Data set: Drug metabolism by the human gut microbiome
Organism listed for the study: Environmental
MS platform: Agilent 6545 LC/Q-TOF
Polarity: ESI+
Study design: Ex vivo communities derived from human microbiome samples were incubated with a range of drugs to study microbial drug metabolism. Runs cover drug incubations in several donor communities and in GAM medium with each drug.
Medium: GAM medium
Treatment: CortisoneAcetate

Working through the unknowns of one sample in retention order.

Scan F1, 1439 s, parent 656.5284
{133.0859, 10000} {111.1166, 7100} [C8H15+] {341.3017, 4375} [C21H41O3+] {135.0777, 2957} {175.0894, 2333} {220.1660, 2028} {125.1311, 2025} [C9H17+] {307.1684, 1978} {195.1749, 1693} {313.0987, 1478} {130.0633, 1339} {193.0357, 1311} {147.1130, 1261} {355.2798, 1185} [C21H39O4+] {278.0818, 1049} {224.0713, 1028} {610.4073, 1006} {618.8420, 873} {371.0960, 852} {311.0846, 807} {534.3964, 760} {443.2877, 734} {622.7427, 734} {207.2090, 645} [C15H27+] {117.0913, 637} [C6H13O2+] {281.2466, 630} [C18H33O2+] {341.8665, 611} {559.3677, 567}
Best ion formula, uncertain: C34H74NO10+.
Structure candidates for C34H70O10 [M+NH4]+, most likely first: CCCCCCCCCCCCCCCCOCCOCCOCCOCCOCCOCCOCCOCCOCCO 0.14 | CCCCCCCCCCCCCCCCC(O)COCCOCCOCCOCCOCCOCCOCCOCCO 0.03 | something else 0.83

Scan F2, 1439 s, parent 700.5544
{133.0858, 10000} [C6H13O3+] {177.1086, 3945} {117.0896, 2690} [C6H13O2+] {110.1032, 2050} {111.1186, 1993} {113.1319, 1705} [C8H17+] {160.0920, 1549} {131.0732, 1023} {141.0871, 1017} {271.1050, 1010} {450.3096, 638} {125.1357, 484} {638.2824, 476} {119.0857, 450} [C9H11+] {655.3398, 420} {208.8038, 355} {253.1122, 341} {674.2374, 339} {404.0927, 322} {262.2559, 310} {179.1306, 299} {110.1254, 294} {301.0669, 289} {447.3982, 268} {134.1041, 261} {205.2348, 234} {678.0681, 228}
Best ion formula, uncertain: C36H78NO11+. This scan alone may not settle the call.
Structure candidates for C36H74O11 [M+NH4]+, most likely first: CCCCCCCCCCCCCCCCOCCOCCOCCOCCOCCOCCOCCOCCOCCOCCO 0.24 | CCCCCCCCOCCOCCOCCOCCOCCOCCOCCOCCOCCOCCOCCCCCCCC 0.05 | something else 0.71

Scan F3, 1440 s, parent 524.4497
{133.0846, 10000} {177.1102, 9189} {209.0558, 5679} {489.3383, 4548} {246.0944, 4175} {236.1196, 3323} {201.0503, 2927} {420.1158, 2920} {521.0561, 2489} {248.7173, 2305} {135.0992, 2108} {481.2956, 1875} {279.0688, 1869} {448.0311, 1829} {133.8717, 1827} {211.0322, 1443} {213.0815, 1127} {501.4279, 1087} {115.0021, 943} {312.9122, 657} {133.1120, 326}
[M+NH4]+ of C28H58O7; a weak lead is CCCCCCCCCCCCCCCCOCCOCCOCCOCCOCCOCCO or something close to it. Much of the strong signal is not assigned to this ion.

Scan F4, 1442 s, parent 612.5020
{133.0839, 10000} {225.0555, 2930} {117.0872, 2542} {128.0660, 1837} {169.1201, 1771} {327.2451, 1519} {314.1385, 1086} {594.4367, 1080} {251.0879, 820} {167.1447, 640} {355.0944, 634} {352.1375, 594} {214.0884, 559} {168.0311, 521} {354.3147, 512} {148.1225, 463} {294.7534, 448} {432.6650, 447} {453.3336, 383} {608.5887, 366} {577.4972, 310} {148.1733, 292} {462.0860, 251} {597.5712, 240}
Best ion formula, uncertain: C32H70NO9+. This scan alone may not settle the call. Much of the strong signal is not assigned to this ion.

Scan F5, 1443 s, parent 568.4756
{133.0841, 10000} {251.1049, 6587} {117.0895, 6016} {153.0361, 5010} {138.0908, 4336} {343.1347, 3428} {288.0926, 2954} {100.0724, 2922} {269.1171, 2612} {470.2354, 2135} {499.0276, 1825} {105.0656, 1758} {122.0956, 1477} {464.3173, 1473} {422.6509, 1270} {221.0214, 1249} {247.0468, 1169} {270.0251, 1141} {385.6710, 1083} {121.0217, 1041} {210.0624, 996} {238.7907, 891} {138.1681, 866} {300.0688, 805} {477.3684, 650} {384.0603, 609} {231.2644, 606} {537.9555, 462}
Best ion formula, uncertain: C30H66NO8+. This scan alone may not settle the call.

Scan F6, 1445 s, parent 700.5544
{133.0846, 10000} [C6H13O3+] {117.0896, 1467} [C6H13O2+] {311.2965, 1399} {390.0962, 1208} {683.4383, 1181} {312.2984, 1103} {455.3176, 803} [C22H47O9+] {185.1493, 775} {172.0412, 764} {536.3983, 753} {316.0958, 692} {177.1111, 677} [C8H17O4+] {265.1133, 649} {264.2627, 555} {187.1202, 533} {294.2283, 499} {411.3134, 492} {272.1215, 483} {697.7540, 428} {391.1145, 311} {313.2987, 299} {162.9535, 279}
C36H78NO11+; most likely C36H74O11 as [M+NH4]+. No structure assigned.
Structure candidates for C36H74O11 [M+NH4]+, most likely first: CCCCCCCCCCCCCCCCOCCOCCOCCOCCOCCOCCOCCOCCOCCOCCO 0.38 | CCCCCCCCOCCOCCOCCOCCOCCOCCOCCOCCOCCOCCOCCCCCCCC 0.08 | CCCCCCCCCCOCCOCCOCCOCCOCCOCCOCCOCCOCCOCCOCCCCCC 0.03 | something else 0.51

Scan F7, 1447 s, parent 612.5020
{133.0856, 10000} {133.0999, 6548} [C10H13+] {135.0997, 3472} [C6H15O3+] {163.0376, 2659} [C9H7O3+] {312.2949, 2593} {327.2576, 2004} {330.1144, 1782} {225.2565, 1556} [C16H33+] {111.1150, 1475} {447.3318, 1245} {177.1110, 1171} {311.2900, 1129} {105.1107, 1121} {456.2790, 1035} {463.3133, 1014} {316.0414, 930} {226.0414, 751} {139.1062, 687} {149.0243, 665} {265.2107, 645} {141.0765, 587} {301.1296, 585} {125.1279, 468} {140.0704, 458} {121.0983, 448} {224.0735, 413} {134.0888, 389} {504.2057, 373}
[M+NH4]+ of C32H66O9; a weak lead is CCCCCCCCCCCCCCCCOCCOCCOCCOCCOCCOCCOCCOCCO or something close to it.
Structure candidates for C32H66O9 [M+NH4]+, most likely first: CCCCCCCCCCCCCCCCOCCOCCOCCOCCOCCOCCOCCOCCO 0.66 | something else 0.34

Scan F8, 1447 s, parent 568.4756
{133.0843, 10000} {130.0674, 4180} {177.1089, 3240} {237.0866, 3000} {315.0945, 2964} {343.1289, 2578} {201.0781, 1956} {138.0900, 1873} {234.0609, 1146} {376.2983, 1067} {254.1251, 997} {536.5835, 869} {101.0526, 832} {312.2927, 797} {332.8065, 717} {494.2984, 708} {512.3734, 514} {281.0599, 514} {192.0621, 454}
Best ion formula, uncertain: C30H66NO8+.

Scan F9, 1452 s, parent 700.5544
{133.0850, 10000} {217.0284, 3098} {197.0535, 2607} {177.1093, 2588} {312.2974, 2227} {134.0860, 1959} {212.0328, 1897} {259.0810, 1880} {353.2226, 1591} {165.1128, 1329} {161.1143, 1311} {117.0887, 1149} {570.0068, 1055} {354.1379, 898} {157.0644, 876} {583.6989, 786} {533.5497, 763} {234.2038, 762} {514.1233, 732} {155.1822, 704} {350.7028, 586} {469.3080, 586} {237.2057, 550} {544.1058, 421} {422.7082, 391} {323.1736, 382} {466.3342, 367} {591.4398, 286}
C36H78NO11+; most likely C36H74O11 as [M+NH4]+. No structure assigned.

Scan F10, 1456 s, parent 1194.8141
{729.2899, 10000} [C41H45O12+] {785.3501, 8257} [C45H53O12+] {675.3492, 7417} [C40H51O9+] {731.4113, 6499} [C44H59O9+] {563.2275, 5371} {1194.8108, 4897} [C73H112NO12+ (precursor)] {841.4156, 4524} [C49H61O12+] {619.2880, 4346} {899.5980, 2683} [C56H83O9+] {897.4757, 2222} [C53H69O12+] {219.1753, 1888} {730.2913, 1442} {953.5413, 1213} [C57H77O12+] {786.3420, 1169} [C44H52NO12+] {843.5311, 1131} [C52H75O9+] {787.4693, 1130} [C48H67O9+] {732.4246, 631} {259.1613, 611} {620.2765, 587} {133.0846, 564} {788.4709, 427} {581.2259, 411} {527.2953, 395} {823.4006, 328} {564.2256, 325} {767.3444, 323} {163.1157, 278} {900.0509, 275}
[M+NH4]+ of C73H108O12, probably Antioxidant 1010, CC(C)(C)c1cc(CCC(=O)OCC(COC(=O)CCc2cc(C(C)(C)C)c(O)c(C(C)(C)C)c2)(COC(=O)CCc2cc(C(C)(C)C)c(O)c(C(C)(C)C)c2)COC(=O)CCc2cc(C(C)(C)C)c(O)c(C(C)(C)C)c2)cc(C(C)(C)C)c1O.

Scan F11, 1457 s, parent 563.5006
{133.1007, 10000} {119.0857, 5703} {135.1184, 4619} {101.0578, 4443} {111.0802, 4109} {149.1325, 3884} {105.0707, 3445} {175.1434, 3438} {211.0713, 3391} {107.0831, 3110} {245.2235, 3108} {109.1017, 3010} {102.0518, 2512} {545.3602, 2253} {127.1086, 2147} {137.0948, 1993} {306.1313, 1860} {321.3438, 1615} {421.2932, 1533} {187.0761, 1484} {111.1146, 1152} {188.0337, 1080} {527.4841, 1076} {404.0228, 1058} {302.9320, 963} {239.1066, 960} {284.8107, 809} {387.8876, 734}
Low-mass fragments fit 149.1325 C11H17+, 133.1007 C10H13+, 119.0857 C9H11+, 109.1017 C8H13+.

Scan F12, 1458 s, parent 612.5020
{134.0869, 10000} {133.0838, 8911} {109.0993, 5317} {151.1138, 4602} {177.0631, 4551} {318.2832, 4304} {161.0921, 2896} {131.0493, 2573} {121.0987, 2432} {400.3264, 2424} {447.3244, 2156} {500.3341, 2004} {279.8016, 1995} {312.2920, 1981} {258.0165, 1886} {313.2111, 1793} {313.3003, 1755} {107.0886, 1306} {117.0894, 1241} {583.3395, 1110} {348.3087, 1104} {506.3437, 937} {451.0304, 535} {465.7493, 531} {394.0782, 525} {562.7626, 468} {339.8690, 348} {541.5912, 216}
Best ion formula, uncertain: C32H70NO9+. This scan alone may not settle the call. Much of the strong signal is not assigned to this ion.

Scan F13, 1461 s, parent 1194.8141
{729.2911, 10000} [C41H45O12+] {841.4108, 8145} [C49H61O12+] {563.2229, 7095} {619.2878, 6787} {675.3493, 6606} [C40H51O9+] {1194.8173, 6426} [C73H112NO12+ (precursor)] {731.4119, 6382} [C44H59O9+] {785.3452, 6313} [C45H53O12+] {787.4740, 4036} [C48H67O9+] {843.5395, 3760} [C52H75O9+] {897.4811, 2209} {259.1634, 1351} {219.1701, 1331} {730.2853, 1206} [C40H44NO12+] {953.5255, 1100} {899.5988, 1019} [C56H83O9+] {260.1711, 1012} {731.3407, 927} [C42H51O11+] {732.4041, 879} [C43H58NO9+] {712.2758, 762} {729.3851, 740} [C40H57O12+] {637.2994, 648} {842.4110, 626} [C48H60NO12+] {786.3618, 523} {767.3250, 489} {254.1945, 462} {583.3514, 454} {898.4676, 432} [C52H68NO12+]
[M+NH4]+ of C73H108O12, probably Antioxidant 1010, CC(C)(C)c1cc(CCC(=O)OCC(COC(=O)CCc2cc(C(C)(C)C)c(O)c(C(C)(C)C)c2)(COC(=O)CCc2cc(C(C)(C)C)c(O)c(C(C)(C)C)c2)COC(=O)CCc2cc(C(C)(C)C)c(O)c(C(C)(C)C)c2)cc(C(C)(C)C)c1O.

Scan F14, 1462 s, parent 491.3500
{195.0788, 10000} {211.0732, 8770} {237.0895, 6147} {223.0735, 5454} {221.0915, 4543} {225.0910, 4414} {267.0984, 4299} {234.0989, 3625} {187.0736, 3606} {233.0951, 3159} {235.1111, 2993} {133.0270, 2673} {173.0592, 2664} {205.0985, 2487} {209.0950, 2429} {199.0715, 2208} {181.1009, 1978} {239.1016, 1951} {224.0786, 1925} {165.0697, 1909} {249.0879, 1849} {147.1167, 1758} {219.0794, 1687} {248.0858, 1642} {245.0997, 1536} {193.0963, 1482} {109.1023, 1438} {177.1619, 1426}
Tentative formulas, best first: C26H52O6P+, score 0.56; C25H51N2O5S+, score 0.27; C28H47N2O5+, score 0.14. If right, neutral C26H51O6P, [M+H]+. Assuming C26H52O6P+: main product ions: 239.1016 C9H20O5P+, 221.0915 C9H18O4P+, 205.0985 C9H18O3P+, 199.0715 C6H16O5P+, 187.0736 C12H11O2+, 181.1009 C14H13+, 177.1619 C13H21+, 173.0592 C11H9O2+, 165.0697 C13H9+, 147.1167 C11H15+, 133.0270 C8H5O2+.

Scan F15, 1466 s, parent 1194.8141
{729.2862, 10000} [C41H45O12+] {785.3521, 9312} [C45H53O12+] {619.2833, 8638} {675.3511, 8550} [C40H51O9+] {731.4092, 7192} [C44H59O9+] {787.4702, 4858} [C48H67O9+] {841.4092, 4661} [C49H61O12+] {1194.8103, 4094} [C73H112NO12+ (precursor)] {563.2268, 2617} {897.4763, 2395} [C53H69O12+] {259.1671, 1859} [C17H23O2+] {953.5402, 1727} [C57H77O12+] {899.6021, 1403} [C56H83O9+] {471.2394, 1345} [C20H39O12+] {786.3497, 1301} [C44H52NO12+] {843.5428, 1209} {415.1694, 1140} [C30H23O2+] {564.2267, 1058} {732.4349, 923} {693.6434, 850} {730.2874, 790} {639.4160, 734} {842.4183, 695} {619.8610, 682} {339.2152, 662} [C19H31O5+] {713.3888, 590} {1115.5089, 578} {219.1704, 566}
[M+NH4]+ of C73H108O12, probably Antioxidant 1010, CC(C)(C)c1cc(CCC(=O)OCC(COC(=O)CCc2cc(C(C)(C)C)c(O)c(C(C)(C)C)c2)(COC(=O)CCc2cc(C(C)(C)C)c(O)c(C(C)(C)C)c2)COC(=O)CCc2cc(C(C)(C)C)c(O)c(C(C)(C)C)c2)cc(C(C)(C)C)c1O.

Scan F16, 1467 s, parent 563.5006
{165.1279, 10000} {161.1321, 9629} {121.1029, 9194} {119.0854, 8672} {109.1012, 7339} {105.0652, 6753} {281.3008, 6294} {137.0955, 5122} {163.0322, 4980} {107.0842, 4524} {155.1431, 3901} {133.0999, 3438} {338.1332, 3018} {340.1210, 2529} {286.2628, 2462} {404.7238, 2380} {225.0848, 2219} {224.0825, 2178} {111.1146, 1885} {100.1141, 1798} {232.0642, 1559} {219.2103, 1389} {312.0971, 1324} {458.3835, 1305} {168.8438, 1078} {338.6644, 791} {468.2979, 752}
Low-mass fragments fit 161.1321 C12H17+, 155.1431 C10H19O+, 133.0999 C10H13+, 119.0854 C9H11+, 109.1012 C8H13+.

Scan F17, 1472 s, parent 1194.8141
{729.2824, 10000} [C41H45O12+] {675.3502, 8726} [C40H51O9+] {731.4115, 8315} [C44H59O9+] {563.2265, 7031} {785.3455, 7031} [C45H53O12+] {1194.8107, 5454} [C73H112NO12+ (precursor)] {897.4769, 4878} [C53H69O12+] {841.4078, 4377} [C49H61O12+] {619.2850, 3914} {415.1703, 2052} [C23H27O7+] {219.1700, 1948} {259.1659, 1852} {261.1654, 1588} {676.3539, 1444} {732.4238, 1230} {203.0999, 1156} {581.2242, 1075} {843.5417, 1065} [C52H75O9+] {308.7114, 1021} {879.4504, 988} {309.7391, 972} {787.4961, 966} [C45H71O11+] {730.3043, 881} {1175.7070, 867} {872.6650, 860} {1006.1266, 859} {879.9498, 848} {785.5489, 809}
[M+NH4]+ of C73H108O12, probably Antioxidant 1010, CC(C)(C)c1cc(CCC(=O)OCC(COC(=O)CCc2cc(C(C)(C)C)c(O)c(C(C)(C)C)c2)(COC(=O)CCc2cc(C(C)(C)C)c(O)c(C(C)(C)C)c2)COC(=O)CCc2cc(C(C)(C)C)c(O)c(C(C)(C)C)c2)cc(C(C)(C)C)c1O.

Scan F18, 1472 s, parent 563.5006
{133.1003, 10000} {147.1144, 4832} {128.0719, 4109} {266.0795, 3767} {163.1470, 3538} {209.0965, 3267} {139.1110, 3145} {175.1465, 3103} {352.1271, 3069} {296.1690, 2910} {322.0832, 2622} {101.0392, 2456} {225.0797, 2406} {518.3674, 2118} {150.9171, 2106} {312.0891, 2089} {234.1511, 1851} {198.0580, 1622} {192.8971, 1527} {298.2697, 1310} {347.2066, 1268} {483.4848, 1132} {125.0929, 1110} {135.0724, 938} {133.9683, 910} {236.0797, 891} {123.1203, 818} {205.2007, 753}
Best ion formula, uncertain: C36H67O4+. Much of the strong signal is not assigned to this ion.

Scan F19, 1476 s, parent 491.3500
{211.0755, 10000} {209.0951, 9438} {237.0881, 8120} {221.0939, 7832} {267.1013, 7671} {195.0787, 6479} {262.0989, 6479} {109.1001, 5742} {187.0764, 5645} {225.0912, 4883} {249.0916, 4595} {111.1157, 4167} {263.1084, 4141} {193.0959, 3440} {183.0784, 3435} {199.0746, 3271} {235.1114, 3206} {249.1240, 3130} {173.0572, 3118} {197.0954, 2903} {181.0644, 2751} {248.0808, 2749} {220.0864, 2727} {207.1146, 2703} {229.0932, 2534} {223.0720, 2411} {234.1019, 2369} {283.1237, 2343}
Low-mass fragments fit 111.1157 C8H15+, 109.1001 C8H13+. Tentative formulas, best first: C25H51N2O5S+, score 0.44.
